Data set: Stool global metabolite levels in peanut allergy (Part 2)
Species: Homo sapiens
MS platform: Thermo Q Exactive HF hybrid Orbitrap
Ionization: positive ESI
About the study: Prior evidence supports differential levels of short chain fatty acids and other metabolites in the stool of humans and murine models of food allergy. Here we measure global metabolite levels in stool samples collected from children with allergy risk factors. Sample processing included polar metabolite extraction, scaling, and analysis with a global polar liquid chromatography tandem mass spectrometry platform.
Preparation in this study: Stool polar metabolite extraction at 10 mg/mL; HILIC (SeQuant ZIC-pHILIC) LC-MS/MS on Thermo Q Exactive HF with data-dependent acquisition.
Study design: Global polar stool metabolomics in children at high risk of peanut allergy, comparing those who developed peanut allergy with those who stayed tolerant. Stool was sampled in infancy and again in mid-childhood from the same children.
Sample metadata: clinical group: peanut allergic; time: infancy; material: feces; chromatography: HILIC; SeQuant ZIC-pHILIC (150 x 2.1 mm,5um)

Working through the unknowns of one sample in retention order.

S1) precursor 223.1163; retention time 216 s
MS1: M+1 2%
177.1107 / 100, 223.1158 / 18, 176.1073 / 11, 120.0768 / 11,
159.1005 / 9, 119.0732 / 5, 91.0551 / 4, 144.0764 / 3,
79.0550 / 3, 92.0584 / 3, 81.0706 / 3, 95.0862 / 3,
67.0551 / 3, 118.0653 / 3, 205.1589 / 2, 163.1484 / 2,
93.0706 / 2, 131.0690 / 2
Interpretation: Composition C12H16NO3+; not identified further. The selected precursor is its M+1 isotope peak.

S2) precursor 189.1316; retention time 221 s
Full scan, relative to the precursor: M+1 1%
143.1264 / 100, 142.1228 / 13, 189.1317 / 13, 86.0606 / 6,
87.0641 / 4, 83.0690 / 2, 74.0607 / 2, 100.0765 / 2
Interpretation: Composition C9H18NO3+; not identified further. The selected precursor is its M+1 isotope peak.

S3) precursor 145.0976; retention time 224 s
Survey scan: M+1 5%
88.0764 / 100 = C4H10NO+, 70.0661 / 14 = C4H8N+, 145.0979 / 10 = precursor, 114.0557 / 4,
127.0947 / 3, 58.0298 / 3, 121.9669 / 2, 77.9295 / 2,
77.9414 / 2
Interpretation: Best ion formula, uncertain: C6H13N2O2+. The call may need more than this one scan. Confidence 0.84.

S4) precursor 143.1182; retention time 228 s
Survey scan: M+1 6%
143.1179 / 100 = precursor, 61.0405 / 43, 83.0863 / 20 = C6H11+, 55.0550 / 15 = C4H7+,
93.9012 / 3, 93.9837 / 3, 74.0609 / 3 = C3H8NO+, 86.0605 / 2 = C4H8NO+,
77.9452 / 2, 107.8780 / 2, 77.9403 / 2, 71.9498 / 2,
101.0791 / 2, 108.9033 / 2, 54.9591 / 2, 93.9742 / 2,
74.9831 / 2, 93.9324 / 2, 75.0471 / 2, 81.8736 / 2,
59.0709 / 2, 126.1638 / 2
Interpretation: Best ion formula, uncertain: C7H15N2O+. The call may need more than this one scan. Confidence 0.84.
Structure candidates for C7H14N2O [M+H]+, most likely first: cyclohexylurea, NC(=O)NC1CCCCC1 (0.27); not listed (0.73)

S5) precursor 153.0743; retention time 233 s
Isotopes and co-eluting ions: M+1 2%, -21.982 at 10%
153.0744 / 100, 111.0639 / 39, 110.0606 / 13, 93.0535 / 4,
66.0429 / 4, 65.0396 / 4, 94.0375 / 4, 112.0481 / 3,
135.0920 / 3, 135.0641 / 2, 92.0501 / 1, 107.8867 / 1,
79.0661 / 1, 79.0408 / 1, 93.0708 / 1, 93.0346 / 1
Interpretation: Composition C8H10NO2+; not identified further. The selected precursor is its M+1 isotope peak.

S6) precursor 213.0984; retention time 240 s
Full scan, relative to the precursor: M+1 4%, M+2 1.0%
185.1035 / 100 = C7H13N4O2+, 213.0980 / 38 = precursor, 170.0802 / 29 = C6H10N4O2+•, 84.0564 / 8 = C3H6N3+,
88.0765 / 7 = C4H10NO+, 70.0659 / 6 = C4H8N+, 85.0641 / 4 = C5H9O+
Interpretation: [M+H]+ of C8H12N4O3, probably CN(C=O)c1c(N)n(C)c(=O)n(C)c1=O. Confidence 0.71.
Structure candidates for C8H12N4O3 [M+H]+, most likely first: CN(C=O)c1c(N)n(C)c(=O)n(C)c1=O (0.71); not listed (0.29)

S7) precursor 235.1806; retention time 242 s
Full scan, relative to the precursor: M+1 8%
86.0971 / 100 = C5H12N+, 235.1808 / 45 = precursor, 58.0660 / 6 = C3H8N+
Interpretation: Likely formula C14H22N2O ([M+H]+, ion C14H23N2O+). Confidence 0.81.

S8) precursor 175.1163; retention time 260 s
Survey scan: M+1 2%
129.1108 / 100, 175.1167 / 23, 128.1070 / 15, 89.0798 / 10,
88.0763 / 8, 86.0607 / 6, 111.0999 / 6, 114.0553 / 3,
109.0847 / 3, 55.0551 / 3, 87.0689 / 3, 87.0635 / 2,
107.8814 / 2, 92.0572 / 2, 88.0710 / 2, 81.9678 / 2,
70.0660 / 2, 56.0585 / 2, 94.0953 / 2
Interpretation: Best ion formula, uncertain: C8H16NO3+. The selected precursor is its M+1 isotope peak.
